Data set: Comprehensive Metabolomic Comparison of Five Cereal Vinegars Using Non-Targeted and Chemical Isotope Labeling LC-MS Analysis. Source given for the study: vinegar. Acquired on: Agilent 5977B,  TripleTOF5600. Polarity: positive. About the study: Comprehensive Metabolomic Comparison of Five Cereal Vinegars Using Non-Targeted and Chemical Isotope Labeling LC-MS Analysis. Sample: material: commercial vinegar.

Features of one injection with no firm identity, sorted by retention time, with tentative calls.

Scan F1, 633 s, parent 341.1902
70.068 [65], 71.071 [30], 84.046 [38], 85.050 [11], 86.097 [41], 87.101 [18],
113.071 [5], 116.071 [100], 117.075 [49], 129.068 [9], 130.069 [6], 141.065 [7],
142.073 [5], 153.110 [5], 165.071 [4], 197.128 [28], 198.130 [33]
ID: Ion formula probably C16H26N3O5+. The selected precursor is its M+1 isotope peak.

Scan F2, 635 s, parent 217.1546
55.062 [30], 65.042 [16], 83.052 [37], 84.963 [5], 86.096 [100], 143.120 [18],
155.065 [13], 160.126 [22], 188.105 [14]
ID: Ion formula probably C10H21N2O3+. Much of the strong signal is not assigned to this ion.

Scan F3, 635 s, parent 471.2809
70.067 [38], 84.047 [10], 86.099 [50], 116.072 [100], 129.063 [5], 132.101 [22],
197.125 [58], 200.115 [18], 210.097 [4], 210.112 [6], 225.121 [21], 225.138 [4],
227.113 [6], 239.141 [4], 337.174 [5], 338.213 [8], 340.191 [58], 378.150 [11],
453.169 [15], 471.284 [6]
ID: Ion formula probably C22H39N4O7+. (p = 0.59).
Fragment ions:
116.072 C5H10NO2+
132.101 C6H14NO2+
197.125 C5H17N4O4+
210.097 C7H16NO6+
210.112 C11H16NO3+
225.138 C15H17N2+
239.141 C12H19N2O3+
340.191 C21H26NO3+
471.284 C22H39N4O7+ precursor
